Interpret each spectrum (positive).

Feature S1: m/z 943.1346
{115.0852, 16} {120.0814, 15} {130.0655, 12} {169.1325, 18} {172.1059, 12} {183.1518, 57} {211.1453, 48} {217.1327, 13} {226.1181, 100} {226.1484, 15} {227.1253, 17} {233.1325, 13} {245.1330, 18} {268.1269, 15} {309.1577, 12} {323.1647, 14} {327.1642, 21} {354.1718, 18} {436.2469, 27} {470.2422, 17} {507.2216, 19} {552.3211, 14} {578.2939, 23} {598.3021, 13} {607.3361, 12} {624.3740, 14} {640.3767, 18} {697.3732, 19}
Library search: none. No confident formula. Fragments with one fitting formula: 130.0655 C9H8N+, 120.0814 C8H10N+. RT 5.1 min.

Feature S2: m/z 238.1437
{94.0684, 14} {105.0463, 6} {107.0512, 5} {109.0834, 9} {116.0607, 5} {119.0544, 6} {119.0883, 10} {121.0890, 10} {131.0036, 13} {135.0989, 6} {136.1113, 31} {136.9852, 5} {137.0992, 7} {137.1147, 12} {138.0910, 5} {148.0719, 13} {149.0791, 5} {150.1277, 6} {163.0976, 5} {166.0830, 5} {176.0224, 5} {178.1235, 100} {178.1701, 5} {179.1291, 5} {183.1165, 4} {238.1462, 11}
C13H20NO3+; most likely C13H19NO3 as [M+H]+. No structure assigned. A better scan would help confirm this. RT 5.0 min.
Peaks: 121.0890: C8H11N+•; 136.1113: C9H14N+; 138.0910: C8H12NO+; 150.1277: C10H16N+ (C3H4O3 lost); 178.1235: C11H16NO+ (C2H4O2 lost); 238.1462: precursor

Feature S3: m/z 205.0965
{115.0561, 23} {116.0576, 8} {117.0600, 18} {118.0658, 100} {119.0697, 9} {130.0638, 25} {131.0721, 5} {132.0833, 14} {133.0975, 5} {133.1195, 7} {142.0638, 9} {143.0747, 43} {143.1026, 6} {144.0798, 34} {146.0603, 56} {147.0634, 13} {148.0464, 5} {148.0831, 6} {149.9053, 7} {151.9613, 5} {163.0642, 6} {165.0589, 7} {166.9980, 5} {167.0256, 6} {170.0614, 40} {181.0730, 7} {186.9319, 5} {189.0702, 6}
C11H13N2O2+; most likely C11H12N2O2 as [M+H]+. No structure assigned. A better scan would help confirm this. RT 0.9 min.
Peaks: 118.0658: C8H8N+ (C3H5NO2 lost); 144.0798: C10H10N+ (CH3NO2 lost); 146.0603: C9H8NO+ (C2H5NO lost)
Ranked candidates for C11H12N2O2 [M+H]+: Tryptophan, NC(Cc1c[nH]c2ccccc12)C(=O)O 0.30; other 0.70

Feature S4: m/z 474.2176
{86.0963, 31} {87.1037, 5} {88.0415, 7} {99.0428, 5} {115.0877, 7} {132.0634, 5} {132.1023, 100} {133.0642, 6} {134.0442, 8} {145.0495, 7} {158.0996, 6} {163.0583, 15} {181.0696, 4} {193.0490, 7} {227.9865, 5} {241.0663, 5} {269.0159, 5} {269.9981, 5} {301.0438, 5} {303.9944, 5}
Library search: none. No confident formula. Fragments with one fitting formula: 132.1023 C6H14NO2+, 86.0963 C5H12N+. Often a marker: 86.0963 (leucine or isoleucine immonium); isomers are possible. RT 0.4 min.

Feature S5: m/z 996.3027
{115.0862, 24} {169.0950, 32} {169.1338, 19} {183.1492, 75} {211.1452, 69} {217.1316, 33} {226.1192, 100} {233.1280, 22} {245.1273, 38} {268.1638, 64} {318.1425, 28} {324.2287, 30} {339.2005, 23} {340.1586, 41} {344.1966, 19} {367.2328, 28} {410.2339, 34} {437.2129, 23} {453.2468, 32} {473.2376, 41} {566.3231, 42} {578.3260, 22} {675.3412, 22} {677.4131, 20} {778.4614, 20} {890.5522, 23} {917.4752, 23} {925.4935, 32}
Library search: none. No confident formula. Fragments with one fitting formula: 169.1338 C9H17N2O+, 115.0862 C5H11N2O+. RT 4.7 min.

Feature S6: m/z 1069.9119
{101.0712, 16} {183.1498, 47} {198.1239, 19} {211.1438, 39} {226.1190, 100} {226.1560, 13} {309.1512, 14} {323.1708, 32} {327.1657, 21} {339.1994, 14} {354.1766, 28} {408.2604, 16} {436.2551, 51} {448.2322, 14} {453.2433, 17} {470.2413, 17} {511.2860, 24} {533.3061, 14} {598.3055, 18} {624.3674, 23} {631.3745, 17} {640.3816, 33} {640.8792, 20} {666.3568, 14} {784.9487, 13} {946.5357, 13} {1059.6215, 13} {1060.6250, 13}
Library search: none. No confident formula. Fragments with one fitting formula: 101.0712 C4H9N2O+. RT 5.0 min.

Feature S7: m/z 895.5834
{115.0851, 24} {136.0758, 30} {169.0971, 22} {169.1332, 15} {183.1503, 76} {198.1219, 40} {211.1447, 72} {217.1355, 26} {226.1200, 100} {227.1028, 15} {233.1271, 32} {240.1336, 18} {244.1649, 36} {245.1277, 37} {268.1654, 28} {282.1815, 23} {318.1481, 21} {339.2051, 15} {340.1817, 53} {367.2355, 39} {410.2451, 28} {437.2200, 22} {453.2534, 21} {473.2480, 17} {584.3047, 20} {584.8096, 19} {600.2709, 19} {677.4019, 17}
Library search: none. No confident formula. Fragments with one fitting formula: 136.0758 C8H10NO+. Often a marker: 136.0758 (tyrosine immonium); isomers are possible. RT 4.8 min.

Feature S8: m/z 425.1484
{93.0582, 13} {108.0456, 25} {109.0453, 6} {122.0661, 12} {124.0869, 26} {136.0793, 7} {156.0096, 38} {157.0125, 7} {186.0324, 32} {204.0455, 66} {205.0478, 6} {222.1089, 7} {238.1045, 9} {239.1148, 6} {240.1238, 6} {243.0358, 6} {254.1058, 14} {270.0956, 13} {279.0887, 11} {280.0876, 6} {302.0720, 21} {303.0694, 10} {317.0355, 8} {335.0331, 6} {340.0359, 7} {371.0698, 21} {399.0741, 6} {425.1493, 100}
Ion formula probably C18H25N4O6S+. RT 2.6 min.
Peaks: 93.0582: C6H7N+•; 124.0869: C6H10N3+; 136.0793: C5H14NOS+; 186.0324: C6H8N3O2S+; 222.1089: C7H16N3O5+; 238.1045: C7H16N3O6+; 239.1148: C10H15N4O3+; 240.1238: C12H18NO4+; 243.0358: C7H7N4O6+; 254.1058: C9H20NO5S+; 270.0956: C16H16NOS+; 302.0720: C15H14N2O3S+•; 303.0694: C16H15O4S+; 317.0355: C15H11NO5S+•; 425.1493: precursor
Ranked candidates for C18H24N4O6S [M+H]+: Cc1cc(C)nc(NS(=O)(=O)c2ccc(NC3OC(C)C(O)C(O)C3O)cc2)n1 (in silico) 0.15; other 0.85

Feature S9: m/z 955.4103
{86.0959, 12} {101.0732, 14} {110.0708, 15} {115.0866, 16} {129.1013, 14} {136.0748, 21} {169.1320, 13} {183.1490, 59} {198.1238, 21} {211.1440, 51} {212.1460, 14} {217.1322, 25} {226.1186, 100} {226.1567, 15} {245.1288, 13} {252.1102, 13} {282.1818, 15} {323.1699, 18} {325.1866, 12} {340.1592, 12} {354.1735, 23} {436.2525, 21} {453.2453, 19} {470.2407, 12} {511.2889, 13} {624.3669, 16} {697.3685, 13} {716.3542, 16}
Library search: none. No confident formula. Fragments with one fitting formula: 115.0866 C5H11N2O+, 110.0708 C5H8N3+, 86.0959 C5H12N+. Often a marker: 110.0708 (histidine immonium); isomers are possible. RT 5.0 min.

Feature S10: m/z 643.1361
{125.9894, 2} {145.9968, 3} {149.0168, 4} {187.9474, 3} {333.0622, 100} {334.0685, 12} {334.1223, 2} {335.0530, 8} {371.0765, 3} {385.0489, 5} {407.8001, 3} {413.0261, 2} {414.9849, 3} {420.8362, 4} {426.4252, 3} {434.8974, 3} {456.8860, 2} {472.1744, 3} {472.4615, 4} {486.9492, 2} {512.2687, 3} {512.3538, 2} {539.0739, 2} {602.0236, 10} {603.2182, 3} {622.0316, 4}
Ion formula probably C24H28N8NaO8S2+. RT 3.9 min.

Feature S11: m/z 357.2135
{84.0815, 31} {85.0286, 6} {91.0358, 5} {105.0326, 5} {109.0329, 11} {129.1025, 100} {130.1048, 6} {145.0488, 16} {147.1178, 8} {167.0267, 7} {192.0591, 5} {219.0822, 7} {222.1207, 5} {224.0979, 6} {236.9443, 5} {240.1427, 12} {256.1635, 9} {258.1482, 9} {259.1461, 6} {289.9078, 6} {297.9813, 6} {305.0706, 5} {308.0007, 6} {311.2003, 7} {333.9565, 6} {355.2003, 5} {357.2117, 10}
C16H29N4O5+; most likely C16H28N4O5 as [M+H]+. No structure assigned. A better scan would help confirm this. RT 0.7 min.
Peaks: 84.0815: C5H10N+; 85.0286: C4H5O2+; 105.0326: C7H5O+; 129.1025: C6H13N2O+; 145.0488: C6H9O4+; 147.1178: C11H15+; 357.2117: precursor

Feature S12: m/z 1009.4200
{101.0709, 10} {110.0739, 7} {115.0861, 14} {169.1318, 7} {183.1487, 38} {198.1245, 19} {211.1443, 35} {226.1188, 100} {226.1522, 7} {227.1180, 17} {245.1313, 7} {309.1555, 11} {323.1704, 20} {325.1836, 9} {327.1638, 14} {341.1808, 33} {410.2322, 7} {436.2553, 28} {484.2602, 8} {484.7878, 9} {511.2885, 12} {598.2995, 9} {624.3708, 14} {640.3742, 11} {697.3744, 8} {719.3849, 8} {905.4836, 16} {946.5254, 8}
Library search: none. No confident formula. Fragments with one fitting formula: 115.0861 C5H11N2O+, 101.0709 C4H9N2O+. RT 5.1 min.

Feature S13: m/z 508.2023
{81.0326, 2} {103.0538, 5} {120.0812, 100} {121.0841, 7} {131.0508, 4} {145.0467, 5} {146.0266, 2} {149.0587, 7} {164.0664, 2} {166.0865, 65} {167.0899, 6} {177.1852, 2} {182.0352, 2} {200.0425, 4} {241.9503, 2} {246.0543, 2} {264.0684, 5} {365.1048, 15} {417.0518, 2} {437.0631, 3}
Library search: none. No confident formula. Fragments with one fitting formula: 120.0812 C8H10N+, 103.0538 C8H7+. Often a marker: 120.0812 (phenylalanine immonium); isomers are possible. RT 0.5 min.

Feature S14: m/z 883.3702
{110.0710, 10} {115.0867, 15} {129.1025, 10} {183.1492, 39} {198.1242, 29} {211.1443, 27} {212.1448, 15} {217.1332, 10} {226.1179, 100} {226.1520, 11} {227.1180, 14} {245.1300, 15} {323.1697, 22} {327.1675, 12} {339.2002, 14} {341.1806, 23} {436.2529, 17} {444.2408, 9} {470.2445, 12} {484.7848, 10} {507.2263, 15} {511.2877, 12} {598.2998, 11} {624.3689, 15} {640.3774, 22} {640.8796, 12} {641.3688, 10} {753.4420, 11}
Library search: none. No confident formula. Fragments with one fitting formula: 129.1025 C6H13N2O+, 115.0867 C5H11N2O+, 110.0710 C5H8N3+. RT 5.1 min.

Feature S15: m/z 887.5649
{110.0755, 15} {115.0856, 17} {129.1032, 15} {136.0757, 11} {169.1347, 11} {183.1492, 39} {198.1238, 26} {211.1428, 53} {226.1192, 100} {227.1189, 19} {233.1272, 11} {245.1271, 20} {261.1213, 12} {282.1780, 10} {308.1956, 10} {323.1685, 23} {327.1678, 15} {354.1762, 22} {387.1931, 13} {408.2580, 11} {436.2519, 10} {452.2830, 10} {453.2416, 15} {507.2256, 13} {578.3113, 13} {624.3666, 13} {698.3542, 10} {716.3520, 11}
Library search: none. No confident formula. Fragments with one fitting formula: 136.0757 C8H10NO+. RT 5.0 min.

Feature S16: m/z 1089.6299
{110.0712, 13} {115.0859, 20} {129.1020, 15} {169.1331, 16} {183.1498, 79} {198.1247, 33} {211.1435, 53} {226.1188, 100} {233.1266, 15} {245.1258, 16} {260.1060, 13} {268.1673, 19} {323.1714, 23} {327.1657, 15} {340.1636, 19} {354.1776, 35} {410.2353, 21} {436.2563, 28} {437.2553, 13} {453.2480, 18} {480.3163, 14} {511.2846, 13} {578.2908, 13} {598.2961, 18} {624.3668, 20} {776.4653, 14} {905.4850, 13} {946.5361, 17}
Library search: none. No confident formula. Fragments with one fitting formula: 115.0859 C5H11N2O+, 110.0712 C5H8N3+. RT 5.0 min.

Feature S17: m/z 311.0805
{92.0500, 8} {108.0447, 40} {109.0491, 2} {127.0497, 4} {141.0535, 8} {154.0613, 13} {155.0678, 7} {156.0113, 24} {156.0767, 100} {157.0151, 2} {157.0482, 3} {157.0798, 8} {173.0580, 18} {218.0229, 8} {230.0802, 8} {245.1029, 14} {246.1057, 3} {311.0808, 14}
[M+H]+ of C12H14N4O4S, probably Sulfadimethoxine, COc1cc(NS(=O)(=O)c2ccc(N)cc2)nc(OC)n1. Likely class: Benzene and substituted derivatives. RT 3.9 min.
Peaks: 92.0500: C6H6N+; 108.0447: C6H6NO+; 154.0613: C6H8N3O2+; 156.0113: C6H6NO2S+; 156.0767: C6H10N3O2+; 173.0580: C9H7N3O+•; 218.0229: C6H8N3O4S+ (C6H7N lost); 245.1029: C12H13N4O2+ (H2O2S lost); 311.0808: precursor
Ranked candidates for C12H14N4O4S [M+H]+: Sulfadimethoxine, COc1cc(NS(=O)(=O)c2ccc(N)cc2)nc(OC)n1 0.78; sulphamoprine, COc1cc(OC)nc(NS(=O)(=O)c2ccc(N)cc2)n1 0.09; Sulfadoxine, COc1ncnc(NS(=O)(=O)c2ccc(N)cc2)c1OC 0.05; other 0.08

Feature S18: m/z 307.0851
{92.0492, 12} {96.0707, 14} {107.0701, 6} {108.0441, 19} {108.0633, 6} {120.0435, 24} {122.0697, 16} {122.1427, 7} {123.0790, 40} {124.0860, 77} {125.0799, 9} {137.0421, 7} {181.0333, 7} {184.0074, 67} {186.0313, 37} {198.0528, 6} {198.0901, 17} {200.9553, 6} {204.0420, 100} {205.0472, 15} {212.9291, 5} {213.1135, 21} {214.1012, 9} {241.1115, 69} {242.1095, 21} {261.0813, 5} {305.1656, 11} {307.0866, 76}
[M+H]+ of C13H14N4O3S; best candidate, uncertain: Cc1cc(C)nc(NS(=O)(=O)c2ccc(NC=O)cc2)n1. Likely class: Benzene and substituted derivatives. RT 2.6 min.
Peaks: 92.0492: C6H6N+; 108.0441: C6H6NO+; 120.0435: C7H6NO+; 123.0790: C6H9N3+•; 124.0860: C6H10N3+; 137.0421: C8H9S+; 186.0313: C11H6O3+•; 198.0901: C11H10N4+•; 213.1135: C12H13N4+ (CH2O3S lost); 261.0813: C12H13N4OS+ (CH2O2 lost); 307.0866: precursor
Ranked candidates for C13H14N4O3S [M+H]+: Cc1cc(C)nc(NS(=O)(=O)c2ccc(NC=O)cc2)n1 0.69; other 0.31

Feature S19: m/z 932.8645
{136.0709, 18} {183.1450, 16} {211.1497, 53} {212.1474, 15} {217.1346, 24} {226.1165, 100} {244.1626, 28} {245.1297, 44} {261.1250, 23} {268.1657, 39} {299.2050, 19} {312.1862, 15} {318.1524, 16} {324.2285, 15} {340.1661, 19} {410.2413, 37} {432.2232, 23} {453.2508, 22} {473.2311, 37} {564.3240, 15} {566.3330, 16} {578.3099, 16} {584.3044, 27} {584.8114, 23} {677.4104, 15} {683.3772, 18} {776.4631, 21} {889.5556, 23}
Ion formula probably C59H114NO6+. Much of the strong signal is not assigned to this ion. RT 4.9 min.

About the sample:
Source: Homo sapiens
Mass spectrometer: maXis
Method: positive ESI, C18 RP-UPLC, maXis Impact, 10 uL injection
Clinical group: healthy
Material: breast milk
Extract: methanol-water (4:1)
Keywords: breast milk, GNPS, SEED CMI
